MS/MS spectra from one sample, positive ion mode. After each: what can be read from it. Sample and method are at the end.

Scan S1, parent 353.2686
(91.052, 13); (93.069, 14) [C7H9+]; (95.084, 32) [C7H11+]; (105.069, 27) [C8H9+]; (107.085, 31) [C8H11+]; (109.101, 21) [C8H13+]; (117.069, 17) [C9H9+]; (119.085, 22) [C9H11+]; (121.100, 39) [C9H13+]; (123.115, 18); (131.085, 37) [C10H11+]; (133.100, 25) [C10H13+]; (135.116, 39) [C10H15+]; (136.118, 8); (137.130, 8); (145.101, 19) [C11H13+]; (147.116, 26) [C11H15+]; (149.132, 49) [C11H17+]; (159.116, 28) [C12H15+ (loss of C9H22O4)]; (161.131, 26) [C12H17+ (loss of C9H20O4)]; (163.146, 22); (173.132, 35) [C13H17+ (loss of C8H20O4)]; (175.148, 16) [C13H19+ (loss of C8H18O4)]; (177.163, 12) [C13H21+ (loss of C8H16O4)]; (187.148, 19) [C14H19+ (loss of C7H18O4)]; (201.162, 9); (243.208, 28) [C18H27+ (loss of C3H10O4)]; (261.221, 100) [C18H29O+ (loss of C3H8O3)]; (262.224, 26); (278.285, 12); (296.294, 7); (306.277, 9); (320.301, 7); (335.256, 8) [C21H35O3+ (loss of H2O)]; (338.305, 11); (353.264, 7) [precursor]
What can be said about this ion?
Tentatively the lipid MG 18:3 (C21H36O4, [M+H]+). Elutes at 9.7 min.

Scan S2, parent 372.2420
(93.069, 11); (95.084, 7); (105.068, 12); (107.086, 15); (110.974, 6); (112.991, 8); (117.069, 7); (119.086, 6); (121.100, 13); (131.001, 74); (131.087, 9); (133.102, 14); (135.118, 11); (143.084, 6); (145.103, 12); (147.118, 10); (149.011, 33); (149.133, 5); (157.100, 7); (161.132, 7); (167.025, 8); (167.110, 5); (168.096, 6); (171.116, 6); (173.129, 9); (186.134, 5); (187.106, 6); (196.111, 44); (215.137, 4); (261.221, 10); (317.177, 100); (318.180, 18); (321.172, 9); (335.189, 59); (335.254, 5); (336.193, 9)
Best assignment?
Small ions: 171.116 C13H15+, 161.132 C12H17+, 157.100 C12H13+, 149.133 C11H17+, 143.084 C11H11+, 121.100 C9H13+, 119.086 C9H11+, 117.069 C9H9+, 95.084 C7H11+, 93.069 C7H9+. Elutes at 9.7 min.

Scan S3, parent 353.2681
(93.071, 13); (95.086, 23) [C7H11+]; (105.069, 26) [C8H9+]; (107.085, 37) [C8H11+]; (109.102, 41); (117.069, 11) [C9H9+]; (119.084, 19) [C9H11+]; (121.100, 41); (123.115, 11); (131.085, 32) [C10H11+]; (133.101, 32) [C10H13+]; (135.116, 56) [C10H15+]; (145.101, 32) [C11H13+]; (147.115, 34); (149.132, 47) [C11H17+]; (159.115, 37); (161.132, 20) [C12H17+ (loss of C9H20O4)]; (163.145, 16); (173.131, 47); (177.127, 10) [C12H17O+ (loss of C9H20O3)]; (177.162, 15); (187.148, 10) [C14H19+ (loss of C7H18O4)]; (233.228, 17); (243.211, 43) [C18H27+ (loss of C3H10O4)]; (244.214, 11); (261.222, 100) [C18H29O+ (loss of C3H8O3)]; (262.223, 11); (264.270, 12); (278.282, 14); (292.262, 14); (293.264, 10); (301.199, 10); (306.279, 26); (307.283, 12); (311.189, 12); (335.257, 11) [C21H35O3+ (loss of H2O)]
Best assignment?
Likely the lipid MG 18:3 (C21H36O4, [M+H]+). Elutes at 9.8 min.

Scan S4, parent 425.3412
(107.085, 21) [C8H11+]; (109.101, 46) [C8H13+]; (119.085, 24) [C9H11+]; (121.101, 31) [C9H13+]; (131.001, 57); (133.101, 31) [C10H13+]; (135.116, 33) [C10H15+]; (145.100, 21) [C11H13+]; (147.116, 42) [C11H15+]; (149.133, 29); (153.091, 21) [C9H13O2+]; (159.116, 19) [C12H15+]; (161.133, 36) [C12H17+]; (163.148, 20) [C12H19+]; (171.116, 22) [C13H15+]; (173.133, 24) [C13H17+]; (175.147, 43) [C13H19+]; (177.163, 30) [C13H21+]; (187.148, 26) [C14H19+]; (189.164, 100) [C14H21+]; (190.165, 33); (191.177, 34); (201.163, 35) [C15H21+]; (203.178, 78) [C15H23+]; (207.173, 20) [C14H23O+]; (247.202, 22); (257.188, 28) [C18H25O+ (loss of C11H20O)]; (293.179, 20); (296.181, 85); (296.682, 31); (311.187, 35); (329.197, 20); (405.284, 89); (405.780, 23); (406.288, 21); (425.338, 36) [precursor]
Which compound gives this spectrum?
Tentative composition C29H45O2+. This scan alone may not settle the call. Elutes at 9.8 min.

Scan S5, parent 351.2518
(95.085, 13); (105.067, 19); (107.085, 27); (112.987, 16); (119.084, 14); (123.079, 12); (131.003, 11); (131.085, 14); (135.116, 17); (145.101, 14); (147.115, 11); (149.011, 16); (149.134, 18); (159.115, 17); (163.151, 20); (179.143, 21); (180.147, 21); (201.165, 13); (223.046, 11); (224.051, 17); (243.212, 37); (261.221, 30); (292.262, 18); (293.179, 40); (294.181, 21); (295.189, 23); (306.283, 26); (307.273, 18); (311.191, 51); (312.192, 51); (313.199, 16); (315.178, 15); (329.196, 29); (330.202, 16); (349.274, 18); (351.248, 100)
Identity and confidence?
Precursor loses C4H8 to 295.189. Small ions: 145.101 C11H13+, 135.116 C10H15+, 131.085 C10H11+, 119.084 C9H11+, 107.085 C8H11+, 95.085 C7H11+. Elutes at 9.8 min.

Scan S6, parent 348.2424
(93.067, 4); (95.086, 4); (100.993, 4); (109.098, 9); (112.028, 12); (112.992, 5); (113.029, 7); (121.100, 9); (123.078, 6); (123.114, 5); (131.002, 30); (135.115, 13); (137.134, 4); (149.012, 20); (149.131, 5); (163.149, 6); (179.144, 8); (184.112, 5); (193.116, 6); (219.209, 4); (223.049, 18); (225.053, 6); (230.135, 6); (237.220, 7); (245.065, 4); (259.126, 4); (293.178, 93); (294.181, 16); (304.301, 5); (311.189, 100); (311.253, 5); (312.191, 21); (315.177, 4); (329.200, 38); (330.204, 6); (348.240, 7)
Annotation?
Small ions: 149.131 C11H17+, 135.115 C10H15+, 121.100 C9H13+. Elutes at 9.8 min.

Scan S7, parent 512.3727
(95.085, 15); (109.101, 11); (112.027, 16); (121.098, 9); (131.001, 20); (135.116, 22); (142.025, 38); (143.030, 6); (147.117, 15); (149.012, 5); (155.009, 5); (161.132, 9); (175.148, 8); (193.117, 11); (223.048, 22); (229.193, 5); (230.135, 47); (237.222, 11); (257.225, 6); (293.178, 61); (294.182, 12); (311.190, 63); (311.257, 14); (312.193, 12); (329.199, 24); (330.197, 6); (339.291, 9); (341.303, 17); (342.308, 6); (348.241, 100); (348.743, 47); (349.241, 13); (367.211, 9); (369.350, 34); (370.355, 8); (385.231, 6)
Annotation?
Small ions: 161.132 C12H17+, 135.116 C10H15+, 109.101 C8H13+, 95.085 C7H11+. Elutes at 9.9 min.

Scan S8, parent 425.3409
(95.085, 18) [C7H11+]; (107.085, 30) [C8H11+]; (109.099, 44); (119.086, 46) [C9H11+]; (121.101, 41) [C9H13+]; (131.001, 52); (133.100, 38) [C10H13+]; (135.116, 54) [C10H15+]; (145.101, 36) [C11H13+]; (147.117, 23) [C11H15+]; (149.131, 36) [C11H17+]; (153.090, 25) [C9H13O2+]; (159.115, 34); (161.131, 33); (171.115, 24); (173.132, 31) [C13H17+]; (175.148, 28) [C13H19+]; (177.163, 50) [C13H21+]; (187.148, 23) [C14H19+]; (189.164, 100) [C14H21+]; (190.169, 21); (191.179, 39) [C14H23+]; (201.126, 19) [C14H17O+]; (201.164, 44) [C15H21+]; (203.179, 34) [C15H23+]; (215.142, 19) [C15H19O+]; (215.179, 18) [C16H23+]; (217.160, 23); (257.188, 20) [C18H25O+ (loss of C11H20O)]; (275.201, 19) [C18H27O2+ (loss of C11H18)]; (293.180, 19); (296.180, 66); (405.282, 100); (405.784, 27); (406.280, 18); (425.341, 26) [precursor]
What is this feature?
Tentative composition C29H45O2+. This scan alone may not settle the call. Elutes at 9.9 min.

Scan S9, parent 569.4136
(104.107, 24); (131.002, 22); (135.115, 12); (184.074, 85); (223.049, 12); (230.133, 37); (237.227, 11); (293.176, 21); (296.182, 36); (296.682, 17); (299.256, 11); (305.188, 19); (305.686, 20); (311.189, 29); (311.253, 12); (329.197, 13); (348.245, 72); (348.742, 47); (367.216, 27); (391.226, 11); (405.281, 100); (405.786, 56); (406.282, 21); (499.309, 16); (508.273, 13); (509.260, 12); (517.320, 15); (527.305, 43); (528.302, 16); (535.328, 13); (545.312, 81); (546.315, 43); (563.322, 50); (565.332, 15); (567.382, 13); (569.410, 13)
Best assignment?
Small ions: 135.115 C10H15+, 104.107 C5H14NO+. Elutes at 9.9 min.

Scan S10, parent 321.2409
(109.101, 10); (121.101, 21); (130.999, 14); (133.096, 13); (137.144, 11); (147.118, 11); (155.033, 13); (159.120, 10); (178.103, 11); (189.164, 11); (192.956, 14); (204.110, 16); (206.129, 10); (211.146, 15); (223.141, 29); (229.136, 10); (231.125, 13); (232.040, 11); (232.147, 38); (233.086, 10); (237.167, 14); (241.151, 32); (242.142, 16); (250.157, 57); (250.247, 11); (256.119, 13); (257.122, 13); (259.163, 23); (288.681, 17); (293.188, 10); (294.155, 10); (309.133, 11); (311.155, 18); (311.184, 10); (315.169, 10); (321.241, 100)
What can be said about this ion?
Tentative composition C18H34NaO3+. Another ion of the same compound would help confirm this. Much of the strong signal is not assigned to this ion. Elutes at 9.9 min.

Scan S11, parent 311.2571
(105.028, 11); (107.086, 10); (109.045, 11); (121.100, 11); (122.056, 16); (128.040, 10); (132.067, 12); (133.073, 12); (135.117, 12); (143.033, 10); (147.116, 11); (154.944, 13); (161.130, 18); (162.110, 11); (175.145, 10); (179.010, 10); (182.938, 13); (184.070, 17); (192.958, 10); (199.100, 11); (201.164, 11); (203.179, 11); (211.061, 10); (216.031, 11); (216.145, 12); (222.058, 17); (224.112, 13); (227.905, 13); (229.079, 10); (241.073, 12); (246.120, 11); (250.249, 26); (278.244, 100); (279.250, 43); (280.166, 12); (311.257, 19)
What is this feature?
Small ions: 135.117 C10H15+, 107.086 C8H11+. Elutes at 10.0 min.

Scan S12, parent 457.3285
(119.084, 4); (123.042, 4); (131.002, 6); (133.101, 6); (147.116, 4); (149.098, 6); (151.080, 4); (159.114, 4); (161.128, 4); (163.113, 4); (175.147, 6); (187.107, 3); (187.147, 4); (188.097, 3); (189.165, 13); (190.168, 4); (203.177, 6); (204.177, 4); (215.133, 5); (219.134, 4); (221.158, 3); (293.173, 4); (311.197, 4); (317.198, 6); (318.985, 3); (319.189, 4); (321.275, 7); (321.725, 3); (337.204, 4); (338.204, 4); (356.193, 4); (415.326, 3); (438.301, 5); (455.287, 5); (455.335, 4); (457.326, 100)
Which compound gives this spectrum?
Small ions: 147.116 C11H15+, 133.101 C10H13+. Elutes at 10.0 min.

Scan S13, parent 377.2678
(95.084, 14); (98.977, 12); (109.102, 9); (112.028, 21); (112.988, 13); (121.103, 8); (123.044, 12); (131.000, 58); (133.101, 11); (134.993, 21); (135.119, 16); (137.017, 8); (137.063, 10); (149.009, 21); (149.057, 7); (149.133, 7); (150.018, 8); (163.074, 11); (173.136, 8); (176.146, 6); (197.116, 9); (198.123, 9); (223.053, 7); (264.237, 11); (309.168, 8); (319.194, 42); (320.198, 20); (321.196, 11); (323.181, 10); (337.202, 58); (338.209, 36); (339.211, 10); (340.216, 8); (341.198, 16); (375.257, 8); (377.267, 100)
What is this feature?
Tentative composition C21H38NaO4+. Another ion of the same compound would help confirm this. Much of the strong signal is not assigned to this ion. Elutes at 10.1 min.

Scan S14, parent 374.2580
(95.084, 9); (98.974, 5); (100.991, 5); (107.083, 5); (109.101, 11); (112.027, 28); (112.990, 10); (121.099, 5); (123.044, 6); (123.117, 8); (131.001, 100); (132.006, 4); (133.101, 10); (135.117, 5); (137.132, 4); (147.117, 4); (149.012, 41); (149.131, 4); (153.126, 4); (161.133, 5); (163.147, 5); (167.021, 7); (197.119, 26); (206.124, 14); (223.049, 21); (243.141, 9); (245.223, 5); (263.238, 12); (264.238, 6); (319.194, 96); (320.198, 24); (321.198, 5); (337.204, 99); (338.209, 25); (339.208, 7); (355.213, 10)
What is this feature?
Small ions: 133.101 C10H13+, 123.117 C9H15+, 109.101 C8H13+. Elutes at 10.1 min.

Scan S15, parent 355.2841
(91.053, 17) [C7H7+]; (93.070, 20) [C7H9+]; (95.084, 91) [C7H11+]; (97.064, 11) [C6H9O+]; (97.100, 8); (105.069, 28) [C8H9+]; (107.084, 27) [C8H11+]; (109.101, 70) [C8H13+]; (110.103, 7); (111.081, 9); (119.085, 29) [C9H11+]; (121.100, 38) [C9H13+]; (123.116, 39) [C9H15+]; (133.100, 53) [C10H13+]; (135.116, 31) [C10H15+]; (137.095, 8) [C9H13O+]; (137.132, 28) [C10H17+]; (139.109, 7); (147.116, 52) [C11H15+]; (149.132, 37) [C11H17+]; (151.148, 16) [C11H19+]; (161.132, 65) [C12H17+ (loss of C9H22O4)]; (162.136, 9); (163.148, 29) [C12H19+ (loss of C9H20O4)]; (165.162, 13) [C12H21+ (loss of C9H18O4)]; (175.147, 44) [C13H19+ (loss of C8H20O4)]; (177.162, 11) [C13H21+ (loss of C8H18O4)]; (179.180, 8); (189.164, 17) [C14H21+ (loss of C7H18O4)]; (203.178, 8); (207.172, 8); (245.225, 92) [C18H29+ (loss of C3H10O4)]; (246.229, 13); (263.237, 100) [C18H31O+ (loss of C3H8O3)]; (264.241, 18); (337.273, 42) [C21H37O3+ (loss of H2O)]
Best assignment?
Likely formula C21H38O4 ([M+H]+, ion C21H39O4+). Elutes at 10.1 min.

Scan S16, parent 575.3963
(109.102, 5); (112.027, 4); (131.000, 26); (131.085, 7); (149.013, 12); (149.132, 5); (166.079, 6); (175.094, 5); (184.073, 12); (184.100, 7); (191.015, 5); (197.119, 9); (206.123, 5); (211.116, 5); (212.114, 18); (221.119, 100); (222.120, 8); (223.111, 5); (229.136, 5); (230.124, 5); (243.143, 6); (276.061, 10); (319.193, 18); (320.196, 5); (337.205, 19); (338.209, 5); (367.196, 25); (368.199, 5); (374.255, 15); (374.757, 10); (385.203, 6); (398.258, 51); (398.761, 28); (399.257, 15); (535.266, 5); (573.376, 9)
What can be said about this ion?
Small ions: 149.132 C11H17+, 131.085 C10H11+. Elutes at 10.1 min.

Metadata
Sample origin: Mus musculus
Acquired on: maXis
Preparation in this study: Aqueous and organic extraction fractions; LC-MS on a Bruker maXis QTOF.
Extract: aqueous
Title: Mouse dataset
Accession: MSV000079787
